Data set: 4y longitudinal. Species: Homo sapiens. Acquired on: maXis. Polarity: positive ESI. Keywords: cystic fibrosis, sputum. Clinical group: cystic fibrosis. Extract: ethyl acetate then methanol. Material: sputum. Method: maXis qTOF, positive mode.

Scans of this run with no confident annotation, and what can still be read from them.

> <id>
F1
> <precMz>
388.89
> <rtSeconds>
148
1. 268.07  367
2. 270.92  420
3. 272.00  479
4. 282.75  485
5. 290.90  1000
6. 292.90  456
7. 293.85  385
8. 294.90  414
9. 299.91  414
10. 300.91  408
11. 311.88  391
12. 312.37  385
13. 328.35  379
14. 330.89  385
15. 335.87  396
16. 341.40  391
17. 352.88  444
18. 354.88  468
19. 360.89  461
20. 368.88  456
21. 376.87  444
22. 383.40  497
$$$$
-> Reads as inorganic or metal-containing ion. (p = 0.65)

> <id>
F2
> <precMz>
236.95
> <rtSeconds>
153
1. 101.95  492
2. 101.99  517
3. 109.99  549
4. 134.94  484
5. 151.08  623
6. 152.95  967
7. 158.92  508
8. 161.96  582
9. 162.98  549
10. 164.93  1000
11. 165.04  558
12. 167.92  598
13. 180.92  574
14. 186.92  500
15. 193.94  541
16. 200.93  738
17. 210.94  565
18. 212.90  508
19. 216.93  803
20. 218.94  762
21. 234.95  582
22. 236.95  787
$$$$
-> Reads as inorganic or metal-containing ion. (p = 0.65)

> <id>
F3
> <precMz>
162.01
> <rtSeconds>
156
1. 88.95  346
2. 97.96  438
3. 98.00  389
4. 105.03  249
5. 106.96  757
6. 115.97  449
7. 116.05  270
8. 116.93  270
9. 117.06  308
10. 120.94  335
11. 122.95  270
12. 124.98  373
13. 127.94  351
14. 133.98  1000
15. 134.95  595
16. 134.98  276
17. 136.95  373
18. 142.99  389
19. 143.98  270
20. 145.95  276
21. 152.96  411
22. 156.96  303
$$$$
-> Reads as inorganic or metal-containing ion. (p = 0.65)

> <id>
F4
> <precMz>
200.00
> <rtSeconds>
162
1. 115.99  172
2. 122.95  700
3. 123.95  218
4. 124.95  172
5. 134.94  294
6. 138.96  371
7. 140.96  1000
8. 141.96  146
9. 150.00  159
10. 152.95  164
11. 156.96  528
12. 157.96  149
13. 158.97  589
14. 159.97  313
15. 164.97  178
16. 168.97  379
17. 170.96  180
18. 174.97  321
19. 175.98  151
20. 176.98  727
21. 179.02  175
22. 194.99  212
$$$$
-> Reads as inorganic or metal-containing ion. (p = 0.65)

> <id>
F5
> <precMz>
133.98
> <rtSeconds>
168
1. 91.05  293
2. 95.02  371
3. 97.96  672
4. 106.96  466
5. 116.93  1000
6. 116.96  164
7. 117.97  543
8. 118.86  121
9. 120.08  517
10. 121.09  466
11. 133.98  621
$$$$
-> Reads as inorganic or metal-containing ion. (p = 0.65)

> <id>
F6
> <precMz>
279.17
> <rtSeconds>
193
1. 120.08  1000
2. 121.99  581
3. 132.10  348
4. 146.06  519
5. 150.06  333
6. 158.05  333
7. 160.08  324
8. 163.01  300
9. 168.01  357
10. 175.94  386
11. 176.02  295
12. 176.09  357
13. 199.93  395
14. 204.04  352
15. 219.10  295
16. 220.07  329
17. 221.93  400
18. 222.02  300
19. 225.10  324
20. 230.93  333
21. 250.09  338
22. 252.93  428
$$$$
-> Ion formula probably C15H23N2O3+. A better scan would help confirm this.

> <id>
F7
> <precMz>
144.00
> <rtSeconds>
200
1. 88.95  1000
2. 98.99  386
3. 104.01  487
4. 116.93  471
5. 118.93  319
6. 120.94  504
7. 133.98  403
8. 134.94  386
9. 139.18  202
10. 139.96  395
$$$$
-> Reads as inorganic or metal-containing ion. (p = 0.65)

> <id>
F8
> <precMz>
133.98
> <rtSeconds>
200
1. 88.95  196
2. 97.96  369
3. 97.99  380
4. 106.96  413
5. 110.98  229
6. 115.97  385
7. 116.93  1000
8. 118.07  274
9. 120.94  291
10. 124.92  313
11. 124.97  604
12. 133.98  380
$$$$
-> Reads as inorganic or metal-containing ion. (p = 0.80)

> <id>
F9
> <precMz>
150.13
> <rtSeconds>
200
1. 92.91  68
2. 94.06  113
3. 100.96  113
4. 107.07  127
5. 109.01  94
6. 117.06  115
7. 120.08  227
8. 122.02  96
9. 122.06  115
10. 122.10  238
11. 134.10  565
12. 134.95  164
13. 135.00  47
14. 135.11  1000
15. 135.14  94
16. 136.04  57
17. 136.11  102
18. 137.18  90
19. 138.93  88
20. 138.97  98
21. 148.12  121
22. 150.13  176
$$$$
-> The ion is C10H16N+. A better scan would help confirm this.

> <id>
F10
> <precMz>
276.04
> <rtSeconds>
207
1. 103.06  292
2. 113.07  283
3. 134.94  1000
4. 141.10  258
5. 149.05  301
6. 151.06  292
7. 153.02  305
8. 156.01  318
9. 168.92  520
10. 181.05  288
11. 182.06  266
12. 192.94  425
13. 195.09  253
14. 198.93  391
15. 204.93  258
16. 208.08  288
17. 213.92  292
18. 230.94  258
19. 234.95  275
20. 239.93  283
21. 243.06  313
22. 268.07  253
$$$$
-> Ion formula probably C10H11N3NaO3S+. This ion alone may not settle the call.

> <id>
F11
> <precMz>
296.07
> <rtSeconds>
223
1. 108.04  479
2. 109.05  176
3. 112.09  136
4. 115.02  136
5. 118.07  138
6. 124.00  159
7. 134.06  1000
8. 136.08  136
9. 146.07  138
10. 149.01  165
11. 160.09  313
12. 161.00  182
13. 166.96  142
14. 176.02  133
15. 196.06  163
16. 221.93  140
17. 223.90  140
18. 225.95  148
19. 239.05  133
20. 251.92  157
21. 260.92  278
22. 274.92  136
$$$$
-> [M+H]+ of C12H13N3O4S; best candidate, uncertain: Acetyl-sulfamethoxazole, CC(=O)Nc1ccc(S(=O)(=O)Nc2cc(C)on2)cc1.

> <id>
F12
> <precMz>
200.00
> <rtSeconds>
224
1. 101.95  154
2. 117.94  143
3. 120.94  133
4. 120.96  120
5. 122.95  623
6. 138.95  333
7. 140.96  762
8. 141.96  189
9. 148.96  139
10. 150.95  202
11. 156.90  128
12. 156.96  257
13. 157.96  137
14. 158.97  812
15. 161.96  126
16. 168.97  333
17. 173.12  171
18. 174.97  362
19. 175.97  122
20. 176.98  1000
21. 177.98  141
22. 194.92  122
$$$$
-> Reads as inorganic or metal-containing ion. (p = 0.80)

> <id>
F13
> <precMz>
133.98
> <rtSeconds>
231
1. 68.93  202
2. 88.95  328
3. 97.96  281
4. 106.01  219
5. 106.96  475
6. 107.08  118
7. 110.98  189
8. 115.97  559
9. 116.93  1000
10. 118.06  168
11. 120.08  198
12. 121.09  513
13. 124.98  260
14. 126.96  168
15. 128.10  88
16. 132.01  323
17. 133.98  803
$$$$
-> Reads as inorganic or metal-containing ion. (p = 0.80)

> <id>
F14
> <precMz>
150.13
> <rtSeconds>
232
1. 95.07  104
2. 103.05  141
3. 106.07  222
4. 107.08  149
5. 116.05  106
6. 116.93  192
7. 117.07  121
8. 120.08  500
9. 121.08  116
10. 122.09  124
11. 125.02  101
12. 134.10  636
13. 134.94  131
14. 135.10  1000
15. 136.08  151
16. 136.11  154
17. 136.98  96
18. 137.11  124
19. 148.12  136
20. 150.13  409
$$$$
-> Ion formula probably C10H16N+. A better scan would help confirm this. (p = 0.69)

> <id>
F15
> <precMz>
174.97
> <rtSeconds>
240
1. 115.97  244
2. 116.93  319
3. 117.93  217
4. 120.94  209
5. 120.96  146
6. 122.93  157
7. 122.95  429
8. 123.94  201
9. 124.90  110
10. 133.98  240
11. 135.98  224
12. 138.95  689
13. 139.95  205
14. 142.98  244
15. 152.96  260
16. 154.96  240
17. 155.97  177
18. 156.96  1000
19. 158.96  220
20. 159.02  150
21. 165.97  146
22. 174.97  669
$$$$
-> Reads as inorganic or metal-containing ion. (p = 0.65)
